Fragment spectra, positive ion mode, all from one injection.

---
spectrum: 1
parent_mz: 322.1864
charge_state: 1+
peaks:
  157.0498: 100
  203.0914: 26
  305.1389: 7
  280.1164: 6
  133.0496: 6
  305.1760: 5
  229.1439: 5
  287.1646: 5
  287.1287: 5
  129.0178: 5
Ion C14H28NO7+, likely [M+NH4]+ of C14H24O7; structure open. Confidence 0.90. RT 416 s.
Peak assignments: 229.1439 C12H21O4+ (C2H7NO3 lost); 203.0914 C9H15O5+; 157.0498 C7H9O4+; 133.0496 C5H9O4+; 129.0178 C5H5O4+

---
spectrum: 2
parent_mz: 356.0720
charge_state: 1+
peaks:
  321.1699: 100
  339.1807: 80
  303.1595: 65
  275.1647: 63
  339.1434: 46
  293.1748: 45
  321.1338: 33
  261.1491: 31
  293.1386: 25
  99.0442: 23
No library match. No formula scored well. By mass alone: 99.0442 C5H7O2+. RT 412 s.

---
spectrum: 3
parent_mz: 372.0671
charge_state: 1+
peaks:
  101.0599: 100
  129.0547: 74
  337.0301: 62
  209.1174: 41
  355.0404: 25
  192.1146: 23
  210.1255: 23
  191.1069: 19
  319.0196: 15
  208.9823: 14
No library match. Candidate ion formulas, none certain: C16H19ClNO5S+, score 0.26; C15H19NO6PS+, score 0.11. Precursor loses NH3 to 355.0404, H2O + NH3 to 337.0301. By mass alone: 129.0547 C6H9O3+, 101.0599 C5H9O2+. RT 415 s.

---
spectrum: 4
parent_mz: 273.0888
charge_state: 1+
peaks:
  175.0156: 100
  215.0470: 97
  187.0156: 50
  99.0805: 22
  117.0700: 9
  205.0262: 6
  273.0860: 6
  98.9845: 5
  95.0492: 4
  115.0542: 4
Best ion formula, uncertain: C12H18O5P+. Confidence 0.78. RT 417 s.
Peak assignments: 273.0860 C12H18O5P+ (precursor); 215.0470 C9H12O4P+ (C3H6O lost); 205.0262 C7H10O5P+ (C5H8 lost); 187.0156 C7H8O4P+ (C5H10O lost); 175.0156 C6H8O4P+ (C6H10O lost); 117.0700 C9H9+; 99.0805 C6H11O+; 98.9845 H4O4P+; 95.0492 C6H7O+

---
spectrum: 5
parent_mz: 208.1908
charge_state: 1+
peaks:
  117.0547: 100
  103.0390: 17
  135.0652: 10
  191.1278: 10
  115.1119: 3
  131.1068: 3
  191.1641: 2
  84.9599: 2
Best ion formula, uncertain: C10H26NO3+. This scan alone may not settle the call. Much of the strong signal is not assigned to this ion. RT 424 s.

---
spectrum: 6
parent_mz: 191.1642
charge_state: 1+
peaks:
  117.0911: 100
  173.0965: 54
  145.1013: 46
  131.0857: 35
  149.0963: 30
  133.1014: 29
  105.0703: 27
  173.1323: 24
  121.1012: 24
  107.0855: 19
Ion C10H23O3+, likely [M+H]+ of C10H22O3; structure open. RT 413 s.

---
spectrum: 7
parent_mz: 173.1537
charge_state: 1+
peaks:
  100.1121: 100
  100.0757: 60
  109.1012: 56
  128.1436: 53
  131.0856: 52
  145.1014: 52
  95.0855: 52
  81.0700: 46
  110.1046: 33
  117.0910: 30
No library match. No formula scored well. Precursor loses C4H8 to 117.0910. By mass alone: 128.1436 C8H18N+, 117.0910 C6H13O2+, 100.1121 C6H14N+, 100.0757 C5H10NO+. RT 423 s.

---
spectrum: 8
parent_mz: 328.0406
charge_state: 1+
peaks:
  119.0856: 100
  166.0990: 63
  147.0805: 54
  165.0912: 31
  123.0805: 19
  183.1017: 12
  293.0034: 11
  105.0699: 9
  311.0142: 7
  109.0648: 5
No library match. Candidate ion formulas, none certain: C14H15ClNO4S+, score 0.40. Precursor loses H2O + NH3 to 293.0034. By mass alone: 123.0805 C8H11O+, 119.0856 C9H11+, 105.0699 C8H9+. RT 418 s.

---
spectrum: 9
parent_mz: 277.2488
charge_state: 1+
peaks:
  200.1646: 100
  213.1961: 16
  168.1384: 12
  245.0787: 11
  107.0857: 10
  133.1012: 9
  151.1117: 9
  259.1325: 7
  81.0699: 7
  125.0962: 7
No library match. Candidate ion formulas, none certain: C14H33N2O3+, score 0.18. RT 411 s.

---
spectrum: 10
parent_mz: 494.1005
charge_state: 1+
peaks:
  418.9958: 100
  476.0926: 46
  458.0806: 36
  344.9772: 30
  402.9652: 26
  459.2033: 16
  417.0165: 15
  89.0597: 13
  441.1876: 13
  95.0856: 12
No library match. No formula scored well. Precursor loses 2 H2O to 458.0806. By mass alone: 95.0856 C7H11+, 89.0597 C4H9O2+. RT 417 s.

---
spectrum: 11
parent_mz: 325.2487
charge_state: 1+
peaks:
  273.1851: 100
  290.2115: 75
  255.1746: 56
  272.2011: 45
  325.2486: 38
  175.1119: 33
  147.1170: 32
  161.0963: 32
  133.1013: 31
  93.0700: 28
Ion C18H33N2O3+, likely [M+H]+ of C18H32N2O3; structure open. This scan alone may not settle the call. Confidence 0.85. RT 418 s.
Peak assignments: 325.2486 C18H33N2O3+ (precursor); 290.2115 C18H28NO2+ (H2O + NH3 lost); 272.2011 C18H26NO+ (2 H2O + NH3 lost); 175.1119 C12H15O+; 161.0963 C11H13O+; 147.1170 C11H15+; 133.1013 C10H13+; 93.0700 C7H9+

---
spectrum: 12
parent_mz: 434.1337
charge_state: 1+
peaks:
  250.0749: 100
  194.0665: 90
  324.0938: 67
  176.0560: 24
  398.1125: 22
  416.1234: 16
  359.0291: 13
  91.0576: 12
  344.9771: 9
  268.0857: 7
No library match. No formula scored well. Precursor loses H2O to 416.1234, 2 H2O to 398.1125. RT 415 s.

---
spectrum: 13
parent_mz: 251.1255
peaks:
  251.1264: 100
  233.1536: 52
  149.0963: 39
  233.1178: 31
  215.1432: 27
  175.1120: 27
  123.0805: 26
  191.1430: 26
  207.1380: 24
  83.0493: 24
Best ion formula, uncertain: C12H20NaO4+. Confidence 0.59. RT 423 s.
Peak assignments: 251.1264 C12H20NaO4+ (precursor); 175.1120 C12H15O+ (H5NaO3 lost); 149.0963 C10H13O+; 123.0805 C8H11O+; 83.0493 C5H7O+

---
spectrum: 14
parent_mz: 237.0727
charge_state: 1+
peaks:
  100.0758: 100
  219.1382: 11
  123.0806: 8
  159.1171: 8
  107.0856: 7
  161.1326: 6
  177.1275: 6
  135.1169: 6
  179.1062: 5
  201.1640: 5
Best ion formula, uncertain: C10H14NaO5+. This spectrum alone may not be enough to confirm it. Much of the strong signal is not assigned to this ion. RT 418 s.

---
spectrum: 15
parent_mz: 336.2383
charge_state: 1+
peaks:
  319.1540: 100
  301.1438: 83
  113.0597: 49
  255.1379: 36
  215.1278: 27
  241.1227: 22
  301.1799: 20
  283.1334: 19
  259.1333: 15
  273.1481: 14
Best ion formula, uncertain: C16H34NO6+. This scan alone may not settle the call. Much of the strong signal is not assigned to this ion. RT 426 s.

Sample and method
Source given for the study: environmental samples
MS platform: Q Exactive
Study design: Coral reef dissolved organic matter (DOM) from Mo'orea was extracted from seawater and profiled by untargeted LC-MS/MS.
Method: Q Exactive LC-MS/MS, PPL extract
Setting: coral reef, Mo'orea
Material: seawater DOM (PPL extract)
Data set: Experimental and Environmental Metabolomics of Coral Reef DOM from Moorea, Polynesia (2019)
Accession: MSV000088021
